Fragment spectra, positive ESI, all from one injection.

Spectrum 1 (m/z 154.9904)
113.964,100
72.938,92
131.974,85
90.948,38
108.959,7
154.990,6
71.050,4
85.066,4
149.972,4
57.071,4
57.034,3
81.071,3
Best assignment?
Reads as inorganic or metal-containing ion. Observed at 474 s.

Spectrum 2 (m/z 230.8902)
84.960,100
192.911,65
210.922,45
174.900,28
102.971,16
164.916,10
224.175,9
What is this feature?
Reads as inorganic or metal-containing ion. Observed at 478 s.

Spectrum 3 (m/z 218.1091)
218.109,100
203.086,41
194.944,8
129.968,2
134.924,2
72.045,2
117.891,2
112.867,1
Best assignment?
Candidate ion formulas, none certain: C12H13FN3+ 0.12. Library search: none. Observed at 471 s.

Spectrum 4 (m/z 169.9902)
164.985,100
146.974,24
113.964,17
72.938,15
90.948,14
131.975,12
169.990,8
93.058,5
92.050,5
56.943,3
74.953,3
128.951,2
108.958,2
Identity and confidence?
Reads as inorganic or metal-containing ion. Observed at 452 s.

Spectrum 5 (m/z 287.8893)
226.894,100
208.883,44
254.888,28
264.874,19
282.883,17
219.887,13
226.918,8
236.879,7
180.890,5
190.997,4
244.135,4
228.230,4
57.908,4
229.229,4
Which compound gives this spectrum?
Reads as inorganic or metal-containing ion. Observed at 451 s.

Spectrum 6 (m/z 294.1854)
58.066,100 <C3H8N+>
294.185,39 <precursor>
249.127,16
84.082,14 <C5H10N+>
107.050,9 <C7H7O+>
224.186,8
91.054,7 <C7H7+>
117.071,7 <C9H9+>
192.921,7
207.081,7 <C15H11O+>
121.833,6
210.204,6
283.897,6
Identity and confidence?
Ion C20H24NO+, likely [M+H]+ of C20H23NO; structure open. Observed at 469 s.

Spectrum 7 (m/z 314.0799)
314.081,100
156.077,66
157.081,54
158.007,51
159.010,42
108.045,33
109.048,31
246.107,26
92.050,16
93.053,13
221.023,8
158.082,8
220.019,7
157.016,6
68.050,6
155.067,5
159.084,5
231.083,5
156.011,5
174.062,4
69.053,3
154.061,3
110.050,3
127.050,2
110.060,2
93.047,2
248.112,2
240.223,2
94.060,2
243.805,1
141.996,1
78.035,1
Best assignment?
By mass alone: 156.077 C6H10N3O2+, 108.045 C6H6NO+, 92.050 C6H6N+, 68.050 C4H6N+. No formula scored well. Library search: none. Observed at 459 s.

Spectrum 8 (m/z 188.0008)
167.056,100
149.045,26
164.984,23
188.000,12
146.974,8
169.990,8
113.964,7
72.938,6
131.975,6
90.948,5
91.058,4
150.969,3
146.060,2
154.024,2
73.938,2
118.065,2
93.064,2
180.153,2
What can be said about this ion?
Reads as siloxane background ion. Observed at 428 s.

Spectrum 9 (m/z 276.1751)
276.175,100 <precursor>
216.094,64 <C17H12+•>
231.117,64
58.066,40 <C3H8N+ dimethyliminium>
84.081,38 <C5H10N+>
205.102,28 <C16H13+ from *C=C1c2ccccc2C=Cc2ccccc21>
191.085,25
215.085,16
229.101,11
153.070,9 <C12H9+>
252.959,8
224.170,7
203.085,7 <C16H11+ from *C=C1c2ccccc2C=Cc2ccccc21>
155.086,6 <C12H11+>
83.098,5
242.728,5
96.936,5
141.086,5
What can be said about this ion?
[M+H]+ of C20H21N, probably cyclobenzaprine, CN(C)CCC=C1c2ccccc2C=Cc2ccccc21. Likely class: Dibenzocycloheptenes. Observed at 462 s.
Possible structures for C20H21N [M+H]+ (probability): cyclobenzaprine, CN(C)CCC=C1c2ccccc2C=Cc2ccccc21, p=0.75; other, p=0.25

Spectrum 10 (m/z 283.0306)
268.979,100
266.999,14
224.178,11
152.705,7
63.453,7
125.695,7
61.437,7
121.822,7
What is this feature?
Reads as inorganic or metal-containing ion. A better scan would help confirm this. Observed at 479 s.

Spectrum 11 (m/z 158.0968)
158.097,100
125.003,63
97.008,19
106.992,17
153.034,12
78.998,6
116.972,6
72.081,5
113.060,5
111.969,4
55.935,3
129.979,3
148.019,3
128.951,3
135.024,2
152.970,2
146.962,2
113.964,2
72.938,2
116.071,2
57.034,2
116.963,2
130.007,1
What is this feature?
No formula scored well. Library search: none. Observed at 441 s.

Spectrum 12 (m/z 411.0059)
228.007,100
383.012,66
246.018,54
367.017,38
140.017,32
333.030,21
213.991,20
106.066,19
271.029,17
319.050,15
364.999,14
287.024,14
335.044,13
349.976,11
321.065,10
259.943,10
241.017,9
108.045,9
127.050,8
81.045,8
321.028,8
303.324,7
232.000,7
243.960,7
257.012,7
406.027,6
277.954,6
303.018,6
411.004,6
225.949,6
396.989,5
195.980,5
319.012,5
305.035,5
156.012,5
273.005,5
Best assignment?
Mass differences fit CO to 383.012, CO2 to 367.017. By mass alone: 127.050 C5H7N2O2+, 108.045 C6H6NO+, 106.066 C7H8N+, 81.045 C4H5N2+. Candidate ion formulas, none certain: C16H12ClN2O7S+ 0.33. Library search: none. Observed at 456 s.

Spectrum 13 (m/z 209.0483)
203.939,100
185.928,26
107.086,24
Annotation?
Reads as inorganic or metal-containing ion. A better scan would help confirm this. Observed at 454 s.

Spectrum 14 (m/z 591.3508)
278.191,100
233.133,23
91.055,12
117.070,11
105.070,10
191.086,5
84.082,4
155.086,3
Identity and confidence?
By mass alone: 117.070 C9H9+, 105.070 C8H9+, 91.055 C7H7+. No formula scored well. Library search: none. Observed at 466 s.

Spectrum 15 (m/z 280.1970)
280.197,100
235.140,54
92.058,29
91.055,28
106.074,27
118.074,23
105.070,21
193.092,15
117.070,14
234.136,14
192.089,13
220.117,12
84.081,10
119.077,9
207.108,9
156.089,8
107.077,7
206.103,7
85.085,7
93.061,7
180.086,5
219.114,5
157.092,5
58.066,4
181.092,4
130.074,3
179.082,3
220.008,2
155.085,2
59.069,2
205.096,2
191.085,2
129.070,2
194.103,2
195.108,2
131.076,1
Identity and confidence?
Mass differences fit C2H7N to 235.140. By mass alone: 58.066 C3H8N+. No formula scored well. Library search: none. Observed at 473 s.

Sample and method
MS platform: Q Exactive HF
Run type: pooled QC
Dataset: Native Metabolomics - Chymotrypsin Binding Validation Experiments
